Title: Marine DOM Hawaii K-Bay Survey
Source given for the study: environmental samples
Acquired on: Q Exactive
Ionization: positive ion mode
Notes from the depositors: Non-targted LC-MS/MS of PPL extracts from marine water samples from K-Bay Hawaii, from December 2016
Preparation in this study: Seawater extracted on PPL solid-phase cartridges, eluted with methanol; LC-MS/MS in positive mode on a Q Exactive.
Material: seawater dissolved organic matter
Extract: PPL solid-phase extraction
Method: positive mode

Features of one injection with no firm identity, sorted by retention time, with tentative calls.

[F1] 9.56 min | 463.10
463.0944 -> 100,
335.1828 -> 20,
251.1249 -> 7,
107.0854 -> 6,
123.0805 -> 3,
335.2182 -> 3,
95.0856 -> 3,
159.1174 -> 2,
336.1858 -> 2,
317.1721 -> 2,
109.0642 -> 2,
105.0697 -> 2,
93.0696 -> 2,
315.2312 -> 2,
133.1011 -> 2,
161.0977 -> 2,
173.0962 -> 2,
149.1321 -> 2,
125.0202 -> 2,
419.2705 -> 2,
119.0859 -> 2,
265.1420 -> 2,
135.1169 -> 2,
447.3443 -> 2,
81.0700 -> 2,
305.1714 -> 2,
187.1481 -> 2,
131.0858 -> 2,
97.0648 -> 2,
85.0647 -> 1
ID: Fragments with one fitting formula: 159.1174 C12H15+, 149.1321 C11H17+, 135.1169 C10H15+, 133.1011 C10H13+, 131.0858 C10H11+, 123.0805 C8H11O+, 119.0859 C9H11+, 107.0854 C8H11+, 105.0697 C8H9+, 97.0648 C6H9O+, 95.0856 C7H11+, 93.0696 C7H9+, 81.0700 C6H9+.

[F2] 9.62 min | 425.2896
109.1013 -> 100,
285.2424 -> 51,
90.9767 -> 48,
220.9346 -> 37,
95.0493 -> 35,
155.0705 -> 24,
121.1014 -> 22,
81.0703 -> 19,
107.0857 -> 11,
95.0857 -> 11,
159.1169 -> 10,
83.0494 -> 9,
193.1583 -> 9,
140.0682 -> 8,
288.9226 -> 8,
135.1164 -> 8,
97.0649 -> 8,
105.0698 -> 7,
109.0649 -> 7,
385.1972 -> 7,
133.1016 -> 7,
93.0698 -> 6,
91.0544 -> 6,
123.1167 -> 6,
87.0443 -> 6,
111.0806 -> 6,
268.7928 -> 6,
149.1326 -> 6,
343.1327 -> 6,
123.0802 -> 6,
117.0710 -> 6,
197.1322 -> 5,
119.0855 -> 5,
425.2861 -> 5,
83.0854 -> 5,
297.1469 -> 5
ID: Fragments with one fitting formula: 159.1169 C12H15+, 155.0705 C8H11O3+, 149.1326 C11H17+, 135.1164 C10H15+, 133.1016 C10H13+, 123.1167 C9H15+, 121.1014 C9H13+, 119.0855 C9H11+, 111.0806 C7H11O+, 109.1013 C8H13+, 109.0649 C7H9O+, 107.0857 C8H11+, 105.0698 C8H9+, 97.0649 C6H9O+, 95.0857 C7H11+, 95.0493 C6H7O+, 93.0698 C7H9+, 91.0544 C7H7+, 87.0443 C4H7O2+, 83.0854 C6H11+, 83.0494 C5H7O+, 81.0703 C6H9+.

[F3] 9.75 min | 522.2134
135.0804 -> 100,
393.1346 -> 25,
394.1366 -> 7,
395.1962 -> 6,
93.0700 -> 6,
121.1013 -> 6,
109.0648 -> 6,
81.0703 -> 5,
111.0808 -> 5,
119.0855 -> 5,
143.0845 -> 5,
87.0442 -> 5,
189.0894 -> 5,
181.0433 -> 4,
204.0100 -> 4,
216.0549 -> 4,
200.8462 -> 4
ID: Fragments with one fitting formula: 135.0804 C9H11O+, 121.1013 C9H13+, 109.0648 C7H9O+, 93.0700 C7H9+, 81.0703 C6H9+.

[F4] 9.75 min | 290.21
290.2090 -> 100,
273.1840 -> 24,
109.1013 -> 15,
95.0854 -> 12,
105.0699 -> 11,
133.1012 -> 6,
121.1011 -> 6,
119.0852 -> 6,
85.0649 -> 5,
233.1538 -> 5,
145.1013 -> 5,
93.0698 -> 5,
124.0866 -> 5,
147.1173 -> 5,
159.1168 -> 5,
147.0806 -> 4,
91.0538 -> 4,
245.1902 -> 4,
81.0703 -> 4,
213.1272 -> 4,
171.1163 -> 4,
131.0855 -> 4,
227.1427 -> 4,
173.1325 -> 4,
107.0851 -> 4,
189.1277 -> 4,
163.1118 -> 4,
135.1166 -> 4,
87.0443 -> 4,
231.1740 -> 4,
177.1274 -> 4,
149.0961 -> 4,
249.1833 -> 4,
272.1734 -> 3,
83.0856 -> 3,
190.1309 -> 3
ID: Fragments with one fitting formula: 173.1325 C13H17+, 171.1163 C13H15+, 163.1118 C11H15O+, 159.1168 C12H15+, 149.0961 C10H13O+, 147.1173 C11H15+, 145.1013 C11H13+, 135.1166 C10H15+, 133.1012 C10H13+, 131.0855 C10H11+, 121.1011 C9H13+, 119.0852 C9H11+, 109.1013 C8H13+, 107.0851 C8H11+, 105.0699 C8H9+, 95.0854 C7H11+, 93.0698 C7H9+, 91.0538 C7H7+, 87.0443 C4H7O2+, 85.0649 C5H9O+, 83.0856 C6H11+, 81.0703 C6H9+. Possible markers: 91.0538 (benzyl or tropylium).

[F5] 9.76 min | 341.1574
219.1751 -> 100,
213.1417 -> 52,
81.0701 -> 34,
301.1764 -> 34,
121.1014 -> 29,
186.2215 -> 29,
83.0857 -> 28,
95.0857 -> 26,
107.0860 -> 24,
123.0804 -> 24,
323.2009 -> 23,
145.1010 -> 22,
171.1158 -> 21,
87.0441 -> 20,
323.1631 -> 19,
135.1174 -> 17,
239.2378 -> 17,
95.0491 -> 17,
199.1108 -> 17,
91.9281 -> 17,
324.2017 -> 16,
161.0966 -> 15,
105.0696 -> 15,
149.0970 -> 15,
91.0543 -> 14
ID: Fragments with one fitting formula: 145.1010 C11H13+, 135.1174 C10H15+, 121.1014 C9H13+, 107.0860 C8H11+, 105.0696 C8H9+, 95.0857 C7H11+, 95.0491 C6H7O+, 91.0543 C7H7+, 87.0441 C4H7O2+, 83.0857 C6H11+, 81.0701 C6H9+.

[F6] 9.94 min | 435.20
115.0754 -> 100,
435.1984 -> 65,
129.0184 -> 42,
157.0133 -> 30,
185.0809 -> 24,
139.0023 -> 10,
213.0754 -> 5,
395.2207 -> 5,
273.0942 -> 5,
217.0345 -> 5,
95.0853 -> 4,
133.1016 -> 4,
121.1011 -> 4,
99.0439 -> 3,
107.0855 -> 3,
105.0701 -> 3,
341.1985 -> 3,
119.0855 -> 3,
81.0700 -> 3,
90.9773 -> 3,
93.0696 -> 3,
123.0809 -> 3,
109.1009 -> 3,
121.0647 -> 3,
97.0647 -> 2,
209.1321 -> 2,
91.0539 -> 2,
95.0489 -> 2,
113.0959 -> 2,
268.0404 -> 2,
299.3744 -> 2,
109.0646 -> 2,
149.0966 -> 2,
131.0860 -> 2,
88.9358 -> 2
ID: Fragments with one fitting formula: 115.0754 C6H11O2+.

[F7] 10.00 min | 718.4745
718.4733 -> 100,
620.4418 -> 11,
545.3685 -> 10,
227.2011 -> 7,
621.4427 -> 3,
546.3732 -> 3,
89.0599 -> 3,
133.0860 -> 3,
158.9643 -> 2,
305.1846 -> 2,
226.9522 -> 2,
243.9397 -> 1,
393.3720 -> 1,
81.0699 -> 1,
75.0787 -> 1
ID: Fragments with one fitting formula: 133.0860 C6H13O3+, 89.0599 C4H9O2+, 81.0699 C6H9+. Possible markers: 133.0860 (polyethylene glycol unit), 89.0599 (polyethylene glycol unit).

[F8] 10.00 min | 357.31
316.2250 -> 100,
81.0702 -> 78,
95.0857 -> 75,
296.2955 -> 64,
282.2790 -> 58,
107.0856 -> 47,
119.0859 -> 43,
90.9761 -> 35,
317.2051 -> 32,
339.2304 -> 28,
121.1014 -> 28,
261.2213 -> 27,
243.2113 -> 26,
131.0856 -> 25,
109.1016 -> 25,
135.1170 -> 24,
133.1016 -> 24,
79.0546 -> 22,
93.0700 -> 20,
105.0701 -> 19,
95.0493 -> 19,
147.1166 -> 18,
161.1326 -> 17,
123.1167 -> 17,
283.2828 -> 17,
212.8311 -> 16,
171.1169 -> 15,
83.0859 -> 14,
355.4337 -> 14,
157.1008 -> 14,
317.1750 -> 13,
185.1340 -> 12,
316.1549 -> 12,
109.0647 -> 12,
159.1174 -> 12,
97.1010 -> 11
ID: Fragments with one fitting formula: 157.1008 C12H13+, 147.1166 C11H15+, 135.1170 C10H15+, 133.1016 C10H13+, 131.0856 C10H11+, 123.1167 C9H15+, 121.1014 C9H13+, 119.0859 C9H11+, 109.1016 C8H13+, 107.0856 C8H11+, 105.0701 C8H9+, 97.1010 C7H13+, 95.0857 C7H11+, 95.0493 C6H7O+, 93.0700 C7H9+, 83.0859 C6H11+, 81.0702 C6H9+, 79.0546 C6H7+.

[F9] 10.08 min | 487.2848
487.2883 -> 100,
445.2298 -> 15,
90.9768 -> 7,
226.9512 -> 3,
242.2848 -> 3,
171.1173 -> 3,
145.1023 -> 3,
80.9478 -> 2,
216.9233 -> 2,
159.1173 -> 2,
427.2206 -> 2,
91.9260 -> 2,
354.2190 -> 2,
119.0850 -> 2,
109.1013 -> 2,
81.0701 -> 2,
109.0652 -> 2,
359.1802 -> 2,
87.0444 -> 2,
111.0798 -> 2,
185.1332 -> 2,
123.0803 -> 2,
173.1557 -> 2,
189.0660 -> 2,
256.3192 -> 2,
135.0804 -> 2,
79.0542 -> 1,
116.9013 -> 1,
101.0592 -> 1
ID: Fragments with one fitting formula: 171.1173 C13H15+, 159.1173 C12H15+, 135.0804 C9H11O+, 119.0850 C9H11+, 109.1013 C8H13+, 109.0652 C7H9O+, 87.0444 C4H7O2+, 81.0701 C6H9+, 79.0542 C6H7+.

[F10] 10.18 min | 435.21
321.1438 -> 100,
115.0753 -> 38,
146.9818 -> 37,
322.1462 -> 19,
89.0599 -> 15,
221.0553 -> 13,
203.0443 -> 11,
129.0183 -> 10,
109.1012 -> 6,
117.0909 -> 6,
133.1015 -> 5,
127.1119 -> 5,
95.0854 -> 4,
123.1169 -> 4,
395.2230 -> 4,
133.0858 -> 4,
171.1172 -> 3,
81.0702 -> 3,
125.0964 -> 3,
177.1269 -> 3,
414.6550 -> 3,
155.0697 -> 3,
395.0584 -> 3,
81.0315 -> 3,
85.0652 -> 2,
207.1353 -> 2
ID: Fragments with one fitting formula: 133.1015 C10H13+, 109.1012 C8H13+, 89.0599 C4H9O2+. Possible markers: 89.0599 (polyethylene glycol unit).

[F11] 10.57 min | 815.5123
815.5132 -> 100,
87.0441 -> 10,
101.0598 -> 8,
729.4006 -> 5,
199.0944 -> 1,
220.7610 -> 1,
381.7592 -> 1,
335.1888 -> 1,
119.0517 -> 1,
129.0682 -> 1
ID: Fragments with one fitting formula: 101.0598 C5H9O2+, 87.0441 C4H7O2+.

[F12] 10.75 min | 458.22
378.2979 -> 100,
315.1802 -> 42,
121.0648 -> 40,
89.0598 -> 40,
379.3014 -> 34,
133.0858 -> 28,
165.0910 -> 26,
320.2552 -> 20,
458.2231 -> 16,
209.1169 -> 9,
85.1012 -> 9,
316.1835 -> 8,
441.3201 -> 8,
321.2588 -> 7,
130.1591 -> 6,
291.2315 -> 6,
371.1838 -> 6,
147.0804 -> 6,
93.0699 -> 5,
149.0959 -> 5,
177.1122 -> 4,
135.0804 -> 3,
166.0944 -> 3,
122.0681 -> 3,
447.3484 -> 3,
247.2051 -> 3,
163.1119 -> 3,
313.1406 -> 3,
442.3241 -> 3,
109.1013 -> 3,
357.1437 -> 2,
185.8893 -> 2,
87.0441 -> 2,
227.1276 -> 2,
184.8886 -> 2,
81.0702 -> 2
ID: Fragments with one fitting formula: 130.1591 C8H20N+, 121.0648 C8H9O+, 89.0598 C4H9O2+, 85.1012 C6H13+. Possible markers: 89.0598 (polyethylene glycol unit).

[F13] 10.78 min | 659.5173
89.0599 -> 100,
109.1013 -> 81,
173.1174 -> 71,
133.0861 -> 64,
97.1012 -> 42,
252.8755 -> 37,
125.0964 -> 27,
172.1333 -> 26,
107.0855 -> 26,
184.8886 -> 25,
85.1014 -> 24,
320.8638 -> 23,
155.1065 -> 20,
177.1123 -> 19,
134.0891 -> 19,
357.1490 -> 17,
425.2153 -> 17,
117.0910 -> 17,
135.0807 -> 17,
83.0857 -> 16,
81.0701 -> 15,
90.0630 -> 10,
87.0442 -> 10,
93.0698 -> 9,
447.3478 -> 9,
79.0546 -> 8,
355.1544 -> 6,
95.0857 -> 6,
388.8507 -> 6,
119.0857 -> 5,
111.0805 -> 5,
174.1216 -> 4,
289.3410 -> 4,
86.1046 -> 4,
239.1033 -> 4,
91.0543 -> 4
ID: Fragments with one fitting formula: 173.1174 C9H17O3+, 172.1333 C9H18NO2+, 135.0807 C9H11O+, 133.0861 C6H13O3+, 125.0964 C8H13O+, 119.0857 C9H11+, 117.0910 C6H13O2+, 109.1013 C8H13+, 107.0855 C8H11+, 97.1012 C7H13+, 95.0857 C7H11+, 93.0698 C7H9+, 89.0599 C4H9O2+, 87.0442 C4H7O2+, 85.1014 C6H13+, 83.0857 C6H11+, 81.0701 C6H9+, 79.0546 C6H7+. Possible markers: 133.0861 (polyethylene glycol unit), 89.0599 (polyethylene glycol unit).

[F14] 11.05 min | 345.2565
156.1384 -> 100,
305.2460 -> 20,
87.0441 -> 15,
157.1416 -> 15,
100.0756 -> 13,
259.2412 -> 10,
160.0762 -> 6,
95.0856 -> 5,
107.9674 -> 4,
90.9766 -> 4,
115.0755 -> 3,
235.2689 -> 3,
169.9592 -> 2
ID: Fragments with one fitting formula: 156.1384 C9H18NO+, 87.0441 C4H7O2+.

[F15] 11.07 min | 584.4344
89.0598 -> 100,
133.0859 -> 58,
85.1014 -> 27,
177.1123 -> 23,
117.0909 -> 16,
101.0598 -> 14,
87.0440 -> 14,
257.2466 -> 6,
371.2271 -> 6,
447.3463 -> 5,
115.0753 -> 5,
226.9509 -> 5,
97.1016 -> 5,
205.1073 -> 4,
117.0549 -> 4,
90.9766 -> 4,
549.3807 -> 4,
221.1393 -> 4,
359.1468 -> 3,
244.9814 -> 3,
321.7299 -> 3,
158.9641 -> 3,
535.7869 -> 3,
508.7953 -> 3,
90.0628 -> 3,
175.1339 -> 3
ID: Fragments with one fitting formula: 133.0859 C6H13O3+, 115.0753 C6H11O2+, 101.0598 C5H9O2+, 89.0598 C4H9O2+, 87.0440 C4H7O2+, 85.1014 C6H13+. Possible markers: 133.0859 (polyethylene glycol unit), 89.0598 (polyethylene glycol unit).

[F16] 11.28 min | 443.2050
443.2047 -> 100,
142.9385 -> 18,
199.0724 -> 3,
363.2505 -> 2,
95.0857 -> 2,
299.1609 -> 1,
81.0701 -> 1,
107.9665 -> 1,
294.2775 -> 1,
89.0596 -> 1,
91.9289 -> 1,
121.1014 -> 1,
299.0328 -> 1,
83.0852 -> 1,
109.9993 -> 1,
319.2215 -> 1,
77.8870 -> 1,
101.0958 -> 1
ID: Fragments with one fitting formula: 95.0857 C7H11+, 89.0596 C4H9O2+, 81.0701 C6H9+.
